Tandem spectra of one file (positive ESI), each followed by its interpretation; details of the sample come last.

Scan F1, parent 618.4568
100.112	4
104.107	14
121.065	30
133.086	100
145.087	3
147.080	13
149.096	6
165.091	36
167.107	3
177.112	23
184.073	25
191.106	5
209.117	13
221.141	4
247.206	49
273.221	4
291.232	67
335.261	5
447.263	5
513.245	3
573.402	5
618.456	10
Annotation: Ranked ion formulas (unconfirmed): C33H64NO9+ (score 0.68, explains 95%). Assuming C33H64NO9+: peaks explained: 573.402 C31H57O9+, 291.232 C19H31O2+, 273.221 C19H29O+, 247.206 C17H27O+, 209.117 C12H17O3+, 191.106 C12H15O2+, 165.091 C10H13O2+, 149.096 C10H13O+, 147.080 C10H11O+, 121.065 C8H9O+. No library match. Elutes at 909 s.

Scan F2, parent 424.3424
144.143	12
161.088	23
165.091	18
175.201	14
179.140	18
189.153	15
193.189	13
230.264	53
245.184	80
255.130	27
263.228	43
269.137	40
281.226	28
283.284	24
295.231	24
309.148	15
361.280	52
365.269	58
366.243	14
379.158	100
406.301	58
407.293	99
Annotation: Precursor loses C3H9N to 365.269. No confident formula. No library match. Elutes at 934 s.

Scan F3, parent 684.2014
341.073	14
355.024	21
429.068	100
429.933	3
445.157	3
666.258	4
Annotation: Reads as siloxane background ion. This scan alone may not settle the call. Elutes at 683 s.

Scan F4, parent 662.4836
121.065	20	C8H9O+
131.070	6	C6H11O3+
133.086	100
147.080	15	C10H11O+
149.095	5	C10H13O+
163.112	4
165.091	21	C10H13O2+
175.097	4
177.112	23
184.073	5
191.107	3
209.116	8	C12H17O3+
247.205	45	C17H27O+
273.219	6
291.231	70	C19H31O2+
335.258	10	C21H35O3+
485.209	5
522.245	3
617.438	4
662.484	15	C35H68NO10+ precursor
Annotation: Likely formula C35H64O10 ([M+NH4]+, ion C35H68NO10+). Elutes at 884 s.
Possible structures for C35H64O10 [M+NH4]+ (probability): CCCCCCCCCc1ccc(OCCOCCOCCOCCOCCOCCOCCOCCOCCOCC)cc1 0.18; CCCCCCCCCCCc1ccc(OCCOCCOCCOCCOCCOCCOCCOCCOCCO)cc1 (in silico) 0.04; none of these 0.78

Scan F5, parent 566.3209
104.107	53	C5H14NO+
146.982	5	C2H5NaO4P+
507.247	100	C25H41NaO7P+
566.320	13	C28H50NNaO7P+ precursor
Annotation: Probably LPC 20:4, C28H50NO7P, as [M+Na]+. Elutes at 898 s.

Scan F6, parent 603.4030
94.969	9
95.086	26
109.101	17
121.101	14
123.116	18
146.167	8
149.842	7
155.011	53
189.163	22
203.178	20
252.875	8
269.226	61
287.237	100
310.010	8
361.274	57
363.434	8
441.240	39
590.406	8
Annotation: By mass alone: 123.116 C9H15+, 121.101 C9H13+, 109.101 C8H13+, 95.086 C7H11+. No confident formula. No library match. Elutes at 607 s.

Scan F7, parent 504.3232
319.109	6	C17H20O4P+
375.172	100	C21H28O4P+
431.234	67	C25H36O4P+
487.297	17	C29H44O4P+
Annotation: Best ion formula, uncertain: C29H47NO4P+. Elutes at 808 s.
Possible structures for C29H43O4P [M+NH4]+ (probability): CC(C)(C)c1cc2c(c(C(C)(C)C)c1)OP(=O)(O)Oc1c(cc(C(C)(C)C)cc1C(C)(C)C)C2 0.46; none of these 0.54

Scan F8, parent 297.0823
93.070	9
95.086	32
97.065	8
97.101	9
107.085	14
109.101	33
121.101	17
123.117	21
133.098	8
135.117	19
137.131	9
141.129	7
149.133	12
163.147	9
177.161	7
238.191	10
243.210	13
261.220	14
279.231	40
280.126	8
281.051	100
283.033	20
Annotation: Reads as siloxane background ion. This scan alone may not settle the call. Elutes at 911 s.

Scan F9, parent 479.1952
117.010	62
127.015	57	C2H8O4P+
147.020	45	C5H8O3P+
159.020	4	C6H8O3P+
165.031	11	C5H10O4P+
179.047	31	C6H12O4P+
188.971	3
195.041	11	C6H12O5P+
206.981	5	C2H9O7P2+
209.057	22	C7H14O5P+
211.051	10	C10H12O3P+
227.068	12
243.018	28	C6H13O6P2+
267.114	4
273.029	100	C7H15O7P2+
323.177	12	C18H28O3P+
338.277	8
353.187	19	C19H30O4P+
479.194	15	C21H37O8P2+ precursor
Annotation: Likely formula C21H36O8P2 ([M+H]+, ion C21H37O8P2+). Elutes at 872 s.
Possible structures for C21H36O8P2 [M+H]+ (probability): COP(=O)(OC)OCC1(CO)COP(Oc2ccc(C(C)(C)C)cc2C(C)(C)C)OC1 (in silico) 0.13; none of these 0.87

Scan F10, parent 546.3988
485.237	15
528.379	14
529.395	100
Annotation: The ion is C29H56NO8+. This scan alone may not settle the call. Elutes at 930 s.

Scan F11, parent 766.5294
121.065	21	C8H9O+
131.070	9	C6H11O3+
133.086	100	C6H13O3+
135.081	4
147.080	15	C10H11O+
149.096	9	C10H13O+
163.112	5	C11H15O+
165.091	16	C10H13O2+
175.097	5	C8H15O4+
177.112	15	C8H17O4+
184.072	4
191.106	6	C12H15O2+
193.122	5	C12H17O2+
209.116	5	C12H17O3+
247.205	67	C17H27O+
273.221	7	C19H29O+
289.250	5
291.231	71	C19H31O2+
Annotation: [M+NH4]+ of C39H72O13; a weak lead is CCCCCCCCCc1ccc(OCCOCCOCCOCCOCCOCCOCCOCCOCCOCCOCCOCCO)cc1 or something close to it. Likely class: Phenol ethers. Elutes at 852 s.
Possible structures for C39H72O13 [M+NH4]+ (probability): CCCCCCCCCc1ccc(OCCOCCOCCOCCOCCOCCOCCOCCOCCOCCOCCOCCO)cc1 0.20; CCC(C)CCC(CC)c1ccc(OCCOCCOCCOCCOCCOCCOCCOCCOCCOCCOCCOCCO)cc1 0.04; CCCCCCC(C)(C)c1ccc(OCCOCCOCCOCCOCCOCCOCCOCCOCCOCCOCCOCCO)cc1 0.03; none of these 0.73

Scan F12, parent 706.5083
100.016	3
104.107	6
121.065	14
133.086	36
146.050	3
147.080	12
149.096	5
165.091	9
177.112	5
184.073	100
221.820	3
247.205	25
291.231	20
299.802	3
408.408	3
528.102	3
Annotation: By mass alone: 121.065 C8H9O+, 104.107 C5H14NO+. No confident formula. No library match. Elutes at 885 s.

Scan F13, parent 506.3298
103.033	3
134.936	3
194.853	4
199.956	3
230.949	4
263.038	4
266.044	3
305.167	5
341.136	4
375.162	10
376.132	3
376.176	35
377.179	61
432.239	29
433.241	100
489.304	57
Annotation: Precursor loses NH3 to 489.304. No confident formula. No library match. Elutes at 830 s.

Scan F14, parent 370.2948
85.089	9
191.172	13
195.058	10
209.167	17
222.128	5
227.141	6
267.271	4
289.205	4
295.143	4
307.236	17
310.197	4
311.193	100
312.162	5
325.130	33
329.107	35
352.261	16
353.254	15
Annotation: The ion is C21H40NO4+. This scan alone may not settle the call. Some main peaks are unassigned, so the spectrum may be mixed. Elutes at 619 s.

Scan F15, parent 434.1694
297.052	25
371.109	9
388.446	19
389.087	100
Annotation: Reads as siloxane background ion. This scan alone may not settle the call. Elutes at 860 s.

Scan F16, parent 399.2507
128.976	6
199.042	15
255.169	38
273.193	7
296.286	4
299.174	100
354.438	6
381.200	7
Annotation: The ion is C18H40O7P+. This scan alone may not settle the call. Some main peaks are unassigned, so the spectrum may be mixed. Elutes at 782 s.

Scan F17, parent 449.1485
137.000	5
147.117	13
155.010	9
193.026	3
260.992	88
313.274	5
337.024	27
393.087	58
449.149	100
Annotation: Precursor loses C4H8 to 393.087. By mass alone: 147.117 C11H15+. No confident formula. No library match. Elutes at 721 s.

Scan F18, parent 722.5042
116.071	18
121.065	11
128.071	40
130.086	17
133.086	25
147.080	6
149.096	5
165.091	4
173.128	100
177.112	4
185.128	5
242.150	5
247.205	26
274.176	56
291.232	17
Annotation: Best ion formula, uncertain: C37H72NO12+. Elutes at 855 s.

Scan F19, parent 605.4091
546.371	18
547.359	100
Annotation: Ranked ion formulas (unconfirmed): C41H53N2O2+ (score 0.19, explains 70%). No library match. Elutes at 641 s.

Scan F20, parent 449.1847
97.005	10	CH6O3P+
117.010	100
147.021	46	C5H8O3P+
149.036	13	C5H10O3P+
155.010	3
159.020	5	C6H8O3P+
165.031	29	C5H10O4P+
179.047	11	C6H12O4P+
197.057	4
210.992	5	C5H9O5P2+
211.051	5	C10H12O3P+
213.008	16	C5H11O5P2+
215.083	5	C10H16O3P+
243.018	73	C6H13O6P2+
323.177	4	C18H28O3P+
331.086	3
353.188	6	C19H30O4P+
361.096	12	C15H23O6P2+
371.198	4
387.148	5	C18H29O5P2+
417.159	14	C19H31O6P2+
449.184	5	C20H35O7P2+ precursor
Annotation: Best ion formula, uncertain: C20H35O7P2+. Elutes at 811 s.

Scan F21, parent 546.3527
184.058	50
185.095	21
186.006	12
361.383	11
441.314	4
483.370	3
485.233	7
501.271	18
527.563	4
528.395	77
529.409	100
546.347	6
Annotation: Best ion formula, uncertain: C28H53NO7P+. This scan alone may not settle the call. Some main peaks are unassigned, so the spectrum may be mixed. Elutes at 863 s.

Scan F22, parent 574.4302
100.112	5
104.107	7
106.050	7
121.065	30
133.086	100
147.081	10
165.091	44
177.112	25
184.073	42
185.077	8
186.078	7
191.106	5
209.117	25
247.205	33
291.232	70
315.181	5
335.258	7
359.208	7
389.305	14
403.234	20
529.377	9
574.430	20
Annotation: By mass alone: 133.086 C6H13O3+, 121.065 C8H9O+, 106.050 C3H8NO3+, 104.107 C5H14NO+, 100.112 C6H14N+. No confident formula. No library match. Elutes at 912 s.

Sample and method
Species: Mus musculus
Mass spectrometer: LTQ Orbitrap Velos Pro
Run details: time: 1 days; method: lipidomics LC-MS/MS positive mode, LTQ Orbitrap Velos Pro; material: lung
Data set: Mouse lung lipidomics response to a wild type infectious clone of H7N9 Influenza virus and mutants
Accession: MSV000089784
